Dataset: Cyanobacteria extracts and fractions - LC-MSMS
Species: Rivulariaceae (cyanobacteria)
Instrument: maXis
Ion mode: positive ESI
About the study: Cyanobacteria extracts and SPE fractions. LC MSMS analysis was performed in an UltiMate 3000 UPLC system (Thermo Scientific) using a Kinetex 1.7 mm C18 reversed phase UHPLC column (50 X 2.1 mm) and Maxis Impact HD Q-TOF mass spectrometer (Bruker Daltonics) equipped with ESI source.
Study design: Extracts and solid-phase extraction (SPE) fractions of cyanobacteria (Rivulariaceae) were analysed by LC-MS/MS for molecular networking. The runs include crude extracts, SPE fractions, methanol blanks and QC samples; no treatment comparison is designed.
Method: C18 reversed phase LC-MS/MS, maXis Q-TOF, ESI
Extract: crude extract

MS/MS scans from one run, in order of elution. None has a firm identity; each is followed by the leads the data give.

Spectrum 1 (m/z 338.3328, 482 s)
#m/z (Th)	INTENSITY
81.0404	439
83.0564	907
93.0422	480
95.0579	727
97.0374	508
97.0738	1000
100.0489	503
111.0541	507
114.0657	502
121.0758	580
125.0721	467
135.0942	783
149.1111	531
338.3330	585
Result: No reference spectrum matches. Formula: undetermined. Fragments with one fitting formula: 125.0721 C6H9N2O+.

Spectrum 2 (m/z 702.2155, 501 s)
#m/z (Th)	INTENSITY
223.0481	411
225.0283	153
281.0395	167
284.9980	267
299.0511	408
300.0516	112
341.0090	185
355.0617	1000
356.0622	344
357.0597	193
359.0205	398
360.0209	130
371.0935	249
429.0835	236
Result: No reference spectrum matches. Formula candidates: C26H40NO21+ (score 0.09, explains 100%).

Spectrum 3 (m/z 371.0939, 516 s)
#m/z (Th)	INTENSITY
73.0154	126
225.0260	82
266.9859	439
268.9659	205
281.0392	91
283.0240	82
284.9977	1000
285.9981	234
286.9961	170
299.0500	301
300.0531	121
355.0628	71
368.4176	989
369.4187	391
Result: Reads as iron adduct ion (FeC14H23N2O6+). A better scan would help confirm this.

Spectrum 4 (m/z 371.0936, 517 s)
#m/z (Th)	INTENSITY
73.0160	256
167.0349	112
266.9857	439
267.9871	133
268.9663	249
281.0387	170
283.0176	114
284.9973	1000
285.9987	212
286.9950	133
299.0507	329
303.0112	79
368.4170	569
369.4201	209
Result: Reads as iron adduct ion (FeC14H23N2O6+). A better scan would help confirm this.

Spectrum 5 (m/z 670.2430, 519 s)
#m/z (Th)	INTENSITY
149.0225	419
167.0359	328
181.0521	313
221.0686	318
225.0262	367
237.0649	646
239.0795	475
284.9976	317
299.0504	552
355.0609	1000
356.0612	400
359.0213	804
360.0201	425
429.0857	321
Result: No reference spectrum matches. Formula candidates: C30H40NO16+ (score 0.11, explains 96%).

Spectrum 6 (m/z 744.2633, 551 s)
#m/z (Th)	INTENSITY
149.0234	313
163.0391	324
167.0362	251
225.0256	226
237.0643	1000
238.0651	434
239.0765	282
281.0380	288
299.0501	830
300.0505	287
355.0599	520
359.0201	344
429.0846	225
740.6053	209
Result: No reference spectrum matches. Formula candidates: C29H46NO21+ (score 0.33, explains 88%).

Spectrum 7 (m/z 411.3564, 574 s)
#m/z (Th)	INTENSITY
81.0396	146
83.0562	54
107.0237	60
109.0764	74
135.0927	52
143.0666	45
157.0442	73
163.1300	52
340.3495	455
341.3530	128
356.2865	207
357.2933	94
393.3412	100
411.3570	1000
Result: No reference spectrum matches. Formula: undetermined. Mass differences fit H2O to 393.3412. Fragments with one fitting formula: 109.0764 C6H9N2+.

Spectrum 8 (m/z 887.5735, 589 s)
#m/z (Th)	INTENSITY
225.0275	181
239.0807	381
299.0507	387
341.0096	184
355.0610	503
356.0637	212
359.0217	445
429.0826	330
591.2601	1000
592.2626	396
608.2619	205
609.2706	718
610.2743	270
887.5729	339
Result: Best ion formula, uncertain: C55H75N4O6+.
Peaks:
- 887.5729: precursor
- 609.2706: C35H37N4O6+
- 591.2601: C35H35N4O5+
- 429.0826: C22H13N4O6+
- 239.0807: C14H11N2O2+
Ranked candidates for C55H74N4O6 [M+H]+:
- Bacteriochlorophyll B, CC=C1c2cc3[nH]c4c(c3C)C(=O)C(C(=O)OC)c4c3nc(cc4[nH]c(cc(n2)C1C)c(C(C)=O)c4C)C(C)C3CCC(=O)OCC=C(C)CCCC(C)CCCC(C)CCCC(C)C (0.20)
- C=Cc1c2[nH]c(c1C)C=C1NC(=C3c4[nH]c(c(C)c4C(=O)C3C(=O)OC)C=c3[nH]c(c(C=O)c3CC)=C2)C(CCC(=O)OCC=C(C)CCCC(C)CCCC(C)CCCC(C)C)C1C (0.04)
- other (0.76)

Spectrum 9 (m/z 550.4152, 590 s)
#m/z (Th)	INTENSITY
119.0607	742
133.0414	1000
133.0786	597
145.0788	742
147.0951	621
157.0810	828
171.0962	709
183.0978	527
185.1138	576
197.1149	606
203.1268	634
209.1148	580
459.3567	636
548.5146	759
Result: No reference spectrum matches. Formula: undetermined.

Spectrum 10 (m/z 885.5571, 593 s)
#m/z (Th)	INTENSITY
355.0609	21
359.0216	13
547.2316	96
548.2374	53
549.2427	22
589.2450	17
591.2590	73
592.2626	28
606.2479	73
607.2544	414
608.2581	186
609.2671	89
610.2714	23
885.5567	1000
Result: Ion C55H73N4O6+, likely [M+H]+ of C55H72N4O6; structure open. Class: Tetrapyrroles and derivatives.
Peaks:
- 885.5567: precursor
- 609.2671: C35H37N4O6+
- 607.2544: C35H35N4O6+
- 591.2590: C35H35N4O5+
- 589.2450: C35H33N4O5+
- 547.2316: C33H31N4O4+
Ranked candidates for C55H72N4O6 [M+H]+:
- C=CC1=C(C)C2=NC1=CC1=NC(=C(CC)C1=CO)C=c1[nH]c3c(c1C)C(=O)C(C(=O)OC)C=3C1=NC(=C2)C(C)C1CCC(=O)OCC=C(C)CCCC(C)CCCC(C)CCCC(C)C (0.30)
- C=CC1=C(C)C2=NC1=CC1=NC(=CC3=NC4=C(C5=NC(=C2)C(C)C5CCC(=O)OCC=C(C)CCCC(C)CCCC(C)CCCC(C)C)C(O)(C(=O)OC)C(=O)C4=C3C)C(CC)=C1C (0.07)
- C=CC1=C2C=C3N=C(C=c4[nH]c5c(c4C)C(=O)C(C(=O)OC)C=5C4=NC(=CC(=N2)C1=CO)C(C)C4CCC(=O)OCC=C(C)CCCC(C)CCCC(C)CCCC(C)C)C(CC)=C3C (0.04)
- other (0.59)

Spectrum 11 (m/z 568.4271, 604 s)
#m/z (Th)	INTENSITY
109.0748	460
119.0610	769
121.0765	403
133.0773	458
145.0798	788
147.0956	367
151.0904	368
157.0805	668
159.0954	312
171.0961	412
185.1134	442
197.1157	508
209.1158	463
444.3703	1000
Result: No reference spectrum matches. Formula: undetermined.

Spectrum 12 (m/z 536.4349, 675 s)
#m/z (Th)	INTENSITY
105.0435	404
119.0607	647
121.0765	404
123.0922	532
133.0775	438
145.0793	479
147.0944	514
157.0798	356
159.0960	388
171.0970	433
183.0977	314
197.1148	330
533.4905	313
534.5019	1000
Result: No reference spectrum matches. Formula: undetermined. Fragments with one fitting formula: 123.0922 C7H11N2+.

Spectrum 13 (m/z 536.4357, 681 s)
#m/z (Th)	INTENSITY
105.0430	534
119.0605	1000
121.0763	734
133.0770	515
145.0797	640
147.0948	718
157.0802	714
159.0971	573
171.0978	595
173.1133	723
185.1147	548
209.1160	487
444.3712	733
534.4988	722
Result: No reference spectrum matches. Formula: undetermined.

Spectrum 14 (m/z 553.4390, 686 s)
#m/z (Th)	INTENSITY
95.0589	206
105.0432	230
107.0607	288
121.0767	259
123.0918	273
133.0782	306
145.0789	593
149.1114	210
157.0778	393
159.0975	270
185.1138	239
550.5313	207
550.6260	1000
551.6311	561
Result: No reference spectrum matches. Formula: undetermined. Fragments with one fitting formula: 123.0918 C7H11N2+.

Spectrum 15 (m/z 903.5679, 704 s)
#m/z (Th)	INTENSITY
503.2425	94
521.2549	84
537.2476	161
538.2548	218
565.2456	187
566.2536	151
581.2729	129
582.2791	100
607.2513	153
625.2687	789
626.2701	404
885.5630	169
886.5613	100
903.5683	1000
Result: Tentatively C=Cc1c(C)c2cc3nc(c4c5nc(cc6[nH]c(cc1[nH]2)c(C)c6CC)C(C)=C5C(=O)OC4(O)C(=O)OC)C(CCC(=O)OCC=C(C)CCCC(C)CCCC(C)CCCC(C)C)C3C or a related isomer (C55H74N4O7, [M+H]+). This ion alone may not settle the call.
Peaks:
- 903.5683: precursor
- 625.2687: C35H37N4O7+
- 607.2513: C35H35N4O6+
- 581.2729: C34H37N4O5+
- 566.2536: C35H36NO6+
- 565.2456: C33H33N4O5+
- 537.2476: C32H33N4O4+

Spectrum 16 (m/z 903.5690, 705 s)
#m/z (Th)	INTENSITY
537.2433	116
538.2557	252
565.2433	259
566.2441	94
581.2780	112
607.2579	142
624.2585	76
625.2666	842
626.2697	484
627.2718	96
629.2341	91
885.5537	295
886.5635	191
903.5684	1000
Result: Tentatively C=Cc1c(C)c2cc3nc(c4c5nc(cc6[nH]c(cc1[nH]2)c(C)c6CC)C(C)=C5C(=O)OC4(O)C(=O)OC)C(CCC(=O)OCC=C(C)CCCC(C)CCCC(C)CCCC(C)C)C3C or a related isomer (C55H74N4O7, [M+H]+). This ion alone may not settle the call.
Peaks:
- 903.5684: precursor
- 885.5537: C55H73N4O6+ loss of H2O
- 625.2666: C35H37N4O7+
- 607.2579: C35H35N4O6+
- 581.2780: C34H37N4O5+
- 565.2433: C33H33N4O5+

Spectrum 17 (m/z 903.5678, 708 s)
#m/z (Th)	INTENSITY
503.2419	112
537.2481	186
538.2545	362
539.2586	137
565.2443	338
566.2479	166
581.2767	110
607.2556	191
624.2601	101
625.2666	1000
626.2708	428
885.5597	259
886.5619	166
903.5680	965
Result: Tentatively C=Cc1c(C)c2cc3nc(c4c5nc(cc6[nH]c(cc1[nH]2)c(C)c6CC)C(C)=C5C(=O)OC4(O)C(=O)OC)C(CCC(=O)OCC=C(C)CCCC(C)CCCC(C)CCCC(C)C)C3C or a related isomer (C55H74N4O7, [M+H]+). This ion alone may not settle the call.
Peaks:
- 903.5680: precursor
- 625.2666: C35H37N4O7+
- 607.2556: C35H35N4O6+
- 581.2767: C34H37N4O5+
- 565.2443: C33H33N4O5+
- 537.2481: C32H33N4O4+

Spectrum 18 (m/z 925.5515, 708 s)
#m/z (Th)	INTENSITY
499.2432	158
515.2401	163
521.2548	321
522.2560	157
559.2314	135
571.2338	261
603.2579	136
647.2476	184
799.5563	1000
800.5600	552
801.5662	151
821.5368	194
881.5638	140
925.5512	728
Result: Likely C=Cc1c(C)c2cc3nc(c4c5nc(cc6[nH]c(cc1[nH]2)c(C)c6CC)C(C)=C5C(=O)OC4(O)C(=O)OC)C(CCC(=O)OCC=C(C)CCCC(C)CCCC(C)CCCC(C)C)C3C or a close isomer (C55H74N4O7, [M+Na]+).
Peaks:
- 925.5512: precursor
- 799.5563: C52H71N4O3+ loss of C3H3NaO4
Ranked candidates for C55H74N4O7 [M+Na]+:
- C=Cc1c(C)c2cc3nc(c4c5nc(cc6[nH]c(cc1[nH]2)c(C)c6CC)C(C)=C5C(=O)OC4(O)C(=O)OC)C(CCC(=O)OCC=C(C)CCCC(C)CCCC(C)CCCC(C)C)C3C (0.71)
- other (0.29)

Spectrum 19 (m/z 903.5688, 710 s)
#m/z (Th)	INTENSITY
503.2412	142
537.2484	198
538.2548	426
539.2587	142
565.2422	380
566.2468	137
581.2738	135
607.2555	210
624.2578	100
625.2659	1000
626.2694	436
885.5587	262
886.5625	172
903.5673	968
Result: Tentatively C=Cc1c(C)c2cc3nc(c4c5nc(cc6[nH]c(cc1[nH]2)c(C)c6CC)C(C)=C5C(=O)OC4(O)C(=O)OC)C(CCC(=O)OCC=C(C)CCCC(C)CCCC(C)CCCC(C)C)C3C or a related isomer (C55H74N4O7, [M+H]+). This ion alone may not settle the call.
Peaks:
- 903.5673: precursor
- 885.5587: C55H73N4O6+ loss of H2O
- 625.2659: C35H37N4O7+
- 607.2555: C35H35N4O6+
- 581.2738: C34H37N4O5+
- 565.2422: C33H33N4O5+
- 537.2484: C32H33N4O4+

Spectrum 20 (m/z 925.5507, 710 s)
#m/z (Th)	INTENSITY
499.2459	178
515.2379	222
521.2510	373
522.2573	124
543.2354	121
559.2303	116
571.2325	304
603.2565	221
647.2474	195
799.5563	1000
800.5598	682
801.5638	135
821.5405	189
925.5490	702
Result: Likely C=Cc1c(C)c2cc3nc(c4c5nc(cc6[nH]c(cc1[nH]2)c(C)c6CC)C(C)=C5C(=O)OC4(O)C(=O)OC)C(CCC(=O)OCC=C(C)CCCC(C)CCCC(C)CCCC(C)C)C3C or a close isomer (C55H74N4O7, [M+Na]+).
Peaks:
- 925.5490: precursor
- 799.5563: C52H71N4O3+ loss of C3H3NaO4
Ranked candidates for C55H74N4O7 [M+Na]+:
- C=Cc1c(C)c2cc3nc(c4c5nc(cc6[nH]c(cc1[nH]2)c(C)c6CC)C(C)=C5C(=O)OC4(O)C(=O)OC)C(CCC(=O)OCC=C(C)CCCC(C)CCCC(C)CCCC(C)C)C3C (0.71)
- other (0.29)

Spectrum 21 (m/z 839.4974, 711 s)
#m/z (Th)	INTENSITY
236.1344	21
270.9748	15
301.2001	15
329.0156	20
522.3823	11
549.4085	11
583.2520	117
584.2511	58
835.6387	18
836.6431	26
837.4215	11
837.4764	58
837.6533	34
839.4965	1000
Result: Best ion formula, uncertain: C46H72NaO12+. A better scan would help confirm this.

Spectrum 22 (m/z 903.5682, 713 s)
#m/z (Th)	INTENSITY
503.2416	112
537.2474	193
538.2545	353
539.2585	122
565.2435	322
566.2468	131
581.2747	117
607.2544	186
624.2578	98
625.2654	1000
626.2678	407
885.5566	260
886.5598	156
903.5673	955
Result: Tentatively C=Cc1c(C)c2cc3nc(c4c5nc(cc6[nH]c(cc1[nH]2)c(C)c6CC)C(C)=C5C(=O)OC4(O)C(=O)OC)C(CCC(=O)OCC=C(C)CCCC(C)CCCC(C)CCCC(C)C)C3C or a related isomer (C55H74N4O7, [M+H]+). This ion alone may not settle the call.
Peaks:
- 903.5673: precursor
- 885.5566: C55H73N4O6+ loss of H2O
- 625.2654: C35H37N4O7+
- 607.2544: C35H35N4O6+
- 581.2747: C34H37N4O5+
- 565.2435: C33H33N4O5+
- 537.2474: C32H33N4O4+

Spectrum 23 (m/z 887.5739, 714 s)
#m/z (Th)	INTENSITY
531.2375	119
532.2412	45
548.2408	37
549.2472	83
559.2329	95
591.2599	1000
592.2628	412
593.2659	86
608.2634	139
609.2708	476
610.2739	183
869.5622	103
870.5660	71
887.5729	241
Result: Best ion formula, uncertain: C55H75N4O6+. The call may need more than this one scan.
Peaks:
- 887.5729: precursor
- 869.5622: C55H73N4O5+ loss of H2O
- 609.2708: C35H37N4O6+
- 591.2599: C35H35N4O5+
- 559.2329: C34H31N4O4+
- 549.2472: C33H33N4O4+
- 531.2375: C33H31N4O3+
Ranked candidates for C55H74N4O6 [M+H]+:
- Bacteriochlorophyll B, CC=C1c2cc3[nH]c4c(c3C)C(=O)C(C(=O)OC)c4c3nc(cc4[nH]c(cc(n2)C1C)c(C(C)=O)c4C)C(C)C3CCC(=O)OCC=C(C)CCCC(C)CCCC(C)CCCC(C)C (0.10)
- C=Cc1c2[nH]c(c1C)C=C1NC(=C3c4[nH]c(c(C)c4C(=O)C3C(=O)OC)C=c3[nH]c(c(C=O)c3CC)=C2)C(CCC(=O)OCC=C(C)CCCC(C)CCCC(C)CCCC(C)C)C1C (0.03)
- other (0.87)

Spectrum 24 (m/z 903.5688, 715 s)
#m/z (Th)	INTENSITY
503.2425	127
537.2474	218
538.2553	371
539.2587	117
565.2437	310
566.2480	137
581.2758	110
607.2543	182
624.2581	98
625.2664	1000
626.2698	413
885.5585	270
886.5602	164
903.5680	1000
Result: Tentatively C=Cc1c(C)c2cc3nc(c4c5nc(cc6[nH]c(cc1[nH]2)c(C)c6CC)C(C)=C5C(=O)OC4(O)C(=O)OC)C(CCC(=O)OCC=C(C)CCCC(C)CCCC(C)CCCC(C)C)C3C or a related isomer (C55H74N4O7, [M+H]+). This ion alone may not settle the call.
Peaks:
- 903.5680: precursor
- 885.5585: C55H73N4O6+ loss of H2O
- 625.2664: C35H37N4O7+
- 607.2543: C35H35N4O6+
- 581.2758: C34H37N4O5+
- 565.2437: C33H33N4O5+
- 537.2474: C32H33N4O4+

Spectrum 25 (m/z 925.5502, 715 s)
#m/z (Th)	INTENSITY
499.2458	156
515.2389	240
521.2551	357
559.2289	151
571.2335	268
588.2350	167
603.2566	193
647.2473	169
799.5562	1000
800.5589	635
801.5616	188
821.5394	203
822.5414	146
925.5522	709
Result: Likely C=Cc1c(C)c2cc3nc(c4c5nc(cc6[nH]c(cc1[nH]2)c(C)c6CC)C(C)=C5C(=O)OC4(O)C(=O)OC)C(CCC(=O)OCC=C(C)CCCC(C)CCCC(C)CCCC(C)C)C3C or a close isomer (C55H74N4O7, [M+Na]+).
Peaks:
- 925.5522: precursor
- 799.5562: C52H71N4O3+ loss of C3H3NaO4
Ranked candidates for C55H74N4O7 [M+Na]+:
- C=Cc1c(C)c2cc3nc(c4c5nc(cc6[nH]c(cc1[nH]2)c(C)c6CC)C(C)=C5C(=O)OC4(O)C(=O)OC)C(CCC(=O)OCC=C(C)CCCC(C)CCCC(C)CCCC(C)C)C3C (0.71)
- other (0.29)

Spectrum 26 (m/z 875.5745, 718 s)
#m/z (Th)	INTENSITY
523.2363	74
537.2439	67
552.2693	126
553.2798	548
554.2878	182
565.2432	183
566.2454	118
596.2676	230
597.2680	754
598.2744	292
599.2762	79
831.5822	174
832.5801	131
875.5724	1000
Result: Best ion formula, uncertain: C54H75N4O6+. Class: Tetrapyrroles and derivatives.
Peaks:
- 875.5724: precursor
- 831.5822: C53H75N4O4+ loss of CO2
- 597.2680: C34H37N4O6+
- 565.2432: C33H33N4O5+
- 554.2878: C35H40NO5+
- 553.2798: C33H37N4O4+
- 552.2693: C35H38NO5+
- 523.2363: C31H31N4O4+

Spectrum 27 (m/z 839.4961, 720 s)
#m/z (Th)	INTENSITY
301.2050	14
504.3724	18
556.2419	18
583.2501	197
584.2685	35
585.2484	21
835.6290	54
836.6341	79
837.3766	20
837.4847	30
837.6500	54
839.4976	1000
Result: Best ion formula, uncertain: C46H72NaO12+. A better scan would help confirm this.

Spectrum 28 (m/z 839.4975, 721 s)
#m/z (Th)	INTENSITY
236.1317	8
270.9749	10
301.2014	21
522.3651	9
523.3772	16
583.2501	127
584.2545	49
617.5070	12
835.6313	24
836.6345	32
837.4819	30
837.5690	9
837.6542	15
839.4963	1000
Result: Best ion formula, uncertain: C46H72NaO12+.
Peaks:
- 839.4963: precursor
- 583.2501: C30H40NaO10+
- 301.2014: C16H29O5+

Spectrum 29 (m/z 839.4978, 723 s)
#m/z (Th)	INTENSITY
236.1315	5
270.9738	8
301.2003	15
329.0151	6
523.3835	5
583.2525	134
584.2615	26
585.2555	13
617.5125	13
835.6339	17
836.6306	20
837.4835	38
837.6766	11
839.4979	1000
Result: Best ion formula, uncertain: C46H72NaO12+.
Peaks:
- 839.4979: precursor
- 583.2525: C30H40NaO10+
- 523.3835: C27H55O9+
- 329.0151: C12H9O11+
